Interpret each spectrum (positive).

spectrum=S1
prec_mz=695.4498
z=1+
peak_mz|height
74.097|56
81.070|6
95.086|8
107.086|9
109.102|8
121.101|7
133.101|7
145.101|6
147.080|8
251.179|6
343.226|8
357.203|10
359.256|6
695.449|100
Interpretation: Fragments with one fitting formula: 109.102 C8H13+, 107.086 C8H11+, 95.086 C7H11+, 81.070 C6H9+. Formula: undetermined. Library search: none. Eluted at 515 s.

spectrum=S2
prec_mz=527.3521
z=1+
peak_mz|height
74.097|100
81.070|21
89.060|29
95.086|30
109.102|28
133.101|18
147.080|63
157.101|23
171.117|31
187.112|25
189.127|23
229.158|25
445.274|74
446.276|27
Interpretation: Fragments with one fitting formula: 171.117 C13H15+, 109.102 C8H13+, 95.086 C7H11+, 89.060 C4H9O2+, 81.070 C6H9+, 74.097 C4H12N+. Commonly read as 89.060 (polyethylene glycol unit), though other structures fit. Formula: undetermined. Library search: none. Eluted at 521 s.

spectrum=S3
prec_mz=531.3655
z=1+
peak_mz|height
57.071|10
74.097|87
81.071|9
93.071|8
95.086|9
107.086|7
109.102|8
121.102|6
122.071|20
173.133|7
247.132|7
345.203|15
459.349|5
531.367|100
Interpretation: Best ion formula, uncertain: C30H52NaO6+. Eluted at 512 s.

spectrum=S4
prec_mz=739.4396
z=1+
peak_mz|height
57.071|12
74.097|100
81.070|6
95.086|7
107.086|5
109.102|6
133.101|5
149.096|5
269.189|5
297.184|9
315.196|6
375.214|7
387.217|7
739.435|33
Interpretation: Fragments with one fitting formula: 109.102 C8H13+, 107.086 C8H11+, 95.086 C7H11+, 81.070 C6H9+, 74.097 C4H12N+. Formula: undetermined. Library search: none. Eluted at 518 s.

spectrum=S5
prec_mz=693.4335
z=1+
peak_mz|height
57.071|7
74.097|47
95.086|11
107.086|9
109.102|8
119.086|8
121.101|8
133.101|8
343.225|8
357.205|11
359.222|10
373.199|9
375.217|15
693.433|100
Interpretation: Fragments with one fitting formula: 119.086 C9H11+, 107.086 C8H11+, 95.086 C7H11+. Formula: undetermined. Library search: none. Eluted at 524 s.

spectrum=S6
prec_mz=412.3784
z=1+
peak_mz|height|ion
57.071|10|C4H9+
67.055|3|
69.071|3|
74.097|100|C4H12N+
75.100|3|
81.070|7|C6H9+
83.086|3|
93.070|4|
95.086|8|C7H11+
107.086|6|C8H11+
109.102|6|C8H13+
119.086|85|C9H11+
121.102|5|
135.117|4|
Interpretation: Best ion formula, uncertain: C25H50NO3+. Eluted at 520 s.

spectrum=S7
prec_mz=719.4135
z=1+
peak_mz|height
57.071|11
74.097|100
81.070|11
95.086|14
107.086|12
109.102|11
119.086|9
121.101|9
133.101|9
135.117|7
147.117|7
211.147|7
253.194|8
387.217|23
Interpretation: Fragments with one fitting formula: 119.086 C9H11+, 109.102 C8H13+, 107.086 C8H11+, 95.086 C7H11+. Formula: undetermined. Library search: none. Eluted at 516 s.

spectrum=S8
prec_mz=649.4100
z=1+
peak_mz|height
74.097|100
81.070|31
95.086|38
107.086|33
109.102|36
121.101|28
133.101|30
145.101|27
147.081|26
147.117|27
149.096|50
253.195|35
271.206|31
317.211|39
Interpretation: Fragments with one fitting formula: 149.096 C10H13O+, 109.102 C8H13+, 107.086 C8H11+, 95.086 C7H11+, 81.070 C6H9+. Formula: undetermined. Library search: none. Eluted at 517 s.

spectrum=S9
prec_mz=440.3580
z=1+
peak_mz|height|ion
57.071|50|C4H9+
69.070|51|C5H9+
71.086|54|C5H11+
74.097|93|
81.071|43|C6H9+
83.086|40|C6H11+
85.102|46|C6H13+
89.060|100|C4H9O2+
95.086|55|C7H11+
107.086|59|C8H11+
109.101|50|C8H13+
133.086|34|
216.791|66|
279.229|34|
Interpretation: Composition C22H50NO7+; not identified further. Likely class: Organooxygen compounds. This scan alone may not settle the call. Eluted at 513 s.

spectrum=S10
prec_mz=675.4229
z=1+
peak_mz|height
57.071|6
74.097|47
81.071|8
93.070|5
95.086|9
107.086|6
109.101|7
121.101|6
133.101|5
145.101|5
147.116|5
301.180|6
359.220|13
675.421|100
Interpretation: Fragments with one fitting formula: 109.101 C8H13+, 107.086 C8H11+, 95.086 C7H11+, 93.070 C7H9+. Formula: undetermined. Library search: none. Eluted at 525 s.

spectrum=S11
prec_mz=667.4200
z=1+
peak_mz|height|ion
74.097|100|
81.071|31|C6H9+
93.070|26|C7H9+
95.086|57|C7H11+
107.086|34|C8H11+
109.102|40|C8H13+
121.101|30|
131.085|24|C10H11+
133.101|31|
145.101|24|
149.096|40|C10H13O+
159.117|25|
253.195|28|C19H25+
299.200|24|
Interpretation: Best ion formula, uncertain: C40H59O8+. This ion alone may not settle the call. Eluted at 524 s.

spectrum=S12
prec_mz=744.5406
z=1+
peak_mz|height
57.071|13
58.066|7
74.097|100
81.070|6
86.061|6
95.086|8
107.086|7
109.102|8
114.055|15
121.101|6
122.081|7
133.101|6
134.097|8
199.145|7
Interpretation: Fragments with one fitting formula: 134.097 C9H12N+, 122.081 C4H12NO3+, 114.055 C5H8NO2+, 109.102 C8H13+, 107.086 C8H11+, 95.086 C7H11+, 81.070 C6H9+. Formula: undetermined. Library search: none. Eluted at 524 s.

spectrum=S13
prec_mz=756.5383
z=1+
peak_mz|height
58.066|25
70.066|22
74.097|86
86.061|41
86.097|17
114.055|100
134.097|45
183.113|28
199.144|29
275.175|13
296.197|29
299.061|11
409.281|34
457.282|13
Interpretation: Fragments with one fitting formula: 134.097 C9H12N+, 114.055 C5H8NO2+, 86.097 C5H12N+, 86.061 C4H8NO+. Commonly read as 86.097 (leucine or isoleucine immonium), though other structures fit. Formula: undetermined. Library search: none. Eluted at 516 s.

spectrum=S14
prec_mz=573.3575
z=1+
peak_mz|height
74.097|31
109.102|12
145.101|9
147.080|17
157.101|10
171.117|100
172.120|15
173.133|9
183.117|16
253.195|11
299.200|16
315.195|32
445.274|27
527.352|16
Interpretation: Precursor loses CH2O2 to 527.352. Fragments with one fitting formula: 171.117 C13H15+, 157.101 C12H13+, 109.102 C8H13+. Formula: undetermined. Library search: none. Eluted at 520 s.

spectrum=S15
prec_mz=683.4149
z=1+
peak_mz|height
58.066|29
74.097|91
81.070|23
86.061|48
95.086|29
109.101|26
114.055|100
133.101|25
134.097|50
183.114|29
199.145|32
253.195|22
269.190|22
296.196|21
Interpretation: Fragments with one fitting formula: 134.097 C9H12N+, 114.055 C5H8NO2+, 109.101 C8H13+, 95.086 C7H11+, 86.061 C4H8NO+, 81.070 C6H9+. Formula: undetermined. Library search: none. Eluted at 524 s.

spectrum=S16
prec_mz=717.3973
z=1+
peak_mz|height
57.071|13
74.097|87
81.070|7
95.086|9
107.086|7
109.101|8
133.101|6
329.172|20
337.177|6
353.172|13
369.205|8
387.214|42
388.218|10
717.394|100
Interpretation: Fragments with one fitting formula: 109.101 C8H13+, 107.086 C8H11+, 95.086 C7H11+. Formula: undetermined. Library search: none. Eluted at 525 s.

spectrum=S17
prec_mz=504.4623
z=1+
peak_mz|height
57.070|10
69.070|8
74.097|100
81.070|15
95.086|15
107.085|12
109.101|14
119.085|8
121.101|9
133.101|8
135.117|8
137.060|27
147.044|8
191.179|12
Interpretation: Fragments with one fitting formula: 119.085 C9H11+, 109.101 C8H13+, 107.085 C8H11+, 95.086 C7H11+, 81.070 C6H9+, 69.070 C5H9+. Formula: undetermined. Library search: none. Eluted at 522 s.

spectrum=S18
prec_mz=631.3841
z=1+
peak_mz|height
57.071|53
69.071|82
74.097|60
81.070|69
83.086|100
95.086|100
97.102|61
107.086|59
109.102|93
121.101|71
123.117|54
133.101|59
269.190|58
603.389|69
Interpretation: Precursor loses CO to 603.389. Fragments with one fitting formula: 109.102 C8H13+, 107.086 C8H11+, 97.102 C7H13+, 95.086 C7H11+, 83.086 C6H11+, 81.070 C6H9+. Formula: undetermined. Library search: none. Eluted at 514 s.

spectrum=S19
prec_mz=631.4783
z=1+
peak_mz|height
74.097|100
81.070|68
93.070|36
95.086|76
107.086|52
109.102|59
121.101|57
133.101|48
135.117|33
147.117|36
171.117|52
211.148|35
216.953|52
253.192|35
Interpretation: Fragments with one fitting formula: 171.117 C13H15+, 109.102 C8H13+, 107.086 C8H11+, 95.086 C7H11+, 93.070 C7H9+. Formula: undetermined. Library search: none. Eluted at 518 s.

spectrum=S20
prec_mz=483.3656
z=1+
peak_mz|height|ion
57.070|2|C4H9+
71.086|2|C5H11+
74.097|3|
81.071|2|C6H9+
89.060|5|
95.086|2|C7H11+
107.086|2|C8H11+
109.101|2|C8H13+
121.101|2|
133.085|2|
313.179|6|
314.183|12|
315.187|2|
483.365|100|C26H52NaO6+ (precursor)
Interpretation: Ion C26H52NaO6+, likely [M+Na]+ of C26H52O6; structure open. This ion alone may not settle the call. Eluted at 525 s.

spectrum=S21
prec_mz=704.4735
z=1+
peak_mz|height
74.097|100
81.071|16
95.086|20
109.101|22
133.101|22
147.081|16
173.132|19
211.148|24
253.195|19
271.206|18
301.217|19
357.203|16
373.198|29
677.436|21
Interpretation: Fragments with one fitting formula: 109.101 C8H13+, 95.086 C7H11+. Formula: undetermined. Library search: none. Eluted at 521 s.

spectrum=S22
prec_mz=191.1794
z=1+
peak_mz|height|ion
69.070|41|C5H9+
95.086|75|C7H11+
105.963|46|
107.086|55|C8H11+
109.101|79|C8H13+
116.966|41|
121.101|70|
135.044|50|
135.117|84|
137.096|43|
139.982|70|
149.133|40|C11H17+
167.977|93|
191.179|100|C14H23+ (precursor)
Interpretation: Best ion formula, uncertain: C14H23+. Eluted at 509 s.

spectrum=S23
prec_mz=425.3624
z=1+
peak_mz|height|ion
57.071|42|C4H9+
67.055|54|C5H7+
69.070|40|C5H9+
71.086|40|C5H11+
81.070|85|C6H9+
83.086|43|C6H11+
85.102|26|C6H13+
93.070|37|C7H9+
95.086|100|C7H11+
107.086|38|C8H11+
109.101|44|C8H13+
121.101|44|
135.117|31|
389.341|37|C26H45O2+
Interpretation: Ion C26H49O4+, likely [M+H]+ of C26H48O4; structure open. Eluted at 525 s.

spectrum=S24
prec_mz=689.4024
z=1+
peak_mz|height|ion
57.071|14|C4H9+
74.097|100|
81.070|20|C6H9+
95.086|23|C7H11+
107.086|22|C8H11+
109.102|17|C8H13+
121.101|21|
133.101|14|
147.117|14|
337.177|25|C20H26NaO3+
355.188|32|C20H28NaO4+
357.203|21|C20H30NaO4+
375.215|17|C20H32NaO5+
689.395|46|
Interpretation: Best ion formula, uncertain: C40H58NaO8+. This ion alone may not settle the call. Eluted at 517 s.

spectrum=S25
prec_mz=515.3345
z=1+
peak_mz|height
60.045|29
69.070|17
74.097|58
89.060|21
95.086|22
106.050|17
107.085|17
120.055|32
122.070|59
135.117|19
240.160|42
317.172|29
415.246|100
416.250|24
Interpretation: Fragments with one fitting formula: 107.085 C8H11+, 106.050 C3H8NO3+, 95.086 C7H11+, 89.060 C4H9O2+. Commonly read as 89.060 (polyethylene glycol unit), though other structures fit. Formula: undetermined. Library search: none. Eluted at 508 s.

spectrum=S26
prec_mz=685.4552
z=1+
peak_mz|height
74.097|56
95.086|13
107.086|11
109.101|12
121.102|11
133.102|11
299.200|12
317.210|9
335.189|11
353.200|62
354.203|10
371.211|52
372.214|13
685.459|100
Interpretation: Best ion formula, uncertain: C37H59N6O6+. The selected precursor is its M+2 isotope peak. Eluted at 512 s.

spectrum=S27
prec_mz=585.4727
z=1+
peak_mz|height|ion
55.055|22|C4H7+
67.055|60|C5H7+
69.071|39|C5H9+
74.097|36|
81.070|100|C6H9+
83.086|27|C6H11+
93.070|26|C7H9+
95.086|90|C7H11+
107.086|34|C8H11+
109.101|51|C8H13+
121.101|37|
123.117|25|
135.117|26|
195.117|26|C15H15+
Interpretation: Best ion formula, uncertain: C34H65O7+. This spectrum alone may not be enough to confirm it. Eluted at 518 s.

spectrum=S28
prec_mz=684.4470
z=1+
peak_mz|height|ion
74.097|37|C4H12N+
107.049|38|C7H7O+
109.102|32|C8H13+
133.065|21|C9H9O+
147.080|100|C10H11O+
171.117|76|C13H15+
229.159|58|C16H21O+
253.195|31|C19H25+
275.164|53|C17H23O3+
297.184|20|
299.200|59|C20H27O2+
315.195|26|C20H27O3+
445.274|32|
527.352|19|
Interpretation: Best ion formula, uncertain: C40H62NO8+. Eluted at 520 s.

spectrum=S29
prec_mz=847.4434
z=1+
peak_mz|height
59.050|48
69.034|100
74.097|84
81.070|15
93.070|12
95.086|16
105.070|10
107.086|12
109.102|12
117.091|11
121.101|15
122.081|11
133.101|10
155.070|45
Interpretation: Fragments with one fitting formula: 155.070 C8H11O3+, 122.081 C4H12NO3+, 117.091 C6H13O2+, 109.102 C8H13+, 107.086 C8H11+, 105.070 C8H9+, 95.086 C7H11+, 93.070 C7H9+, 81.070 C6H9+. Formula: undetermined. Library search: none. Eluted at 525 s.

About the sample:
Source given for the study: environmental samples
MS platform: Q Exactive HF
Preparation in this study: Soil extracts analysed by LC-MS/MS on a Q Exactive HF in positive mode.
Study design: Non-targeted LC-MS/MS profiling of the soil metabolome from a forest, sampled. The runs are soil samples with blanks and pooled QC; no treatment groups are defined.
Method: positive mode LC-MS/MS, Q Exactive HF
Material: forest soil
Setting: forest
Dataset: Tuebingen Forest Soil Meta-Metabolome
Repository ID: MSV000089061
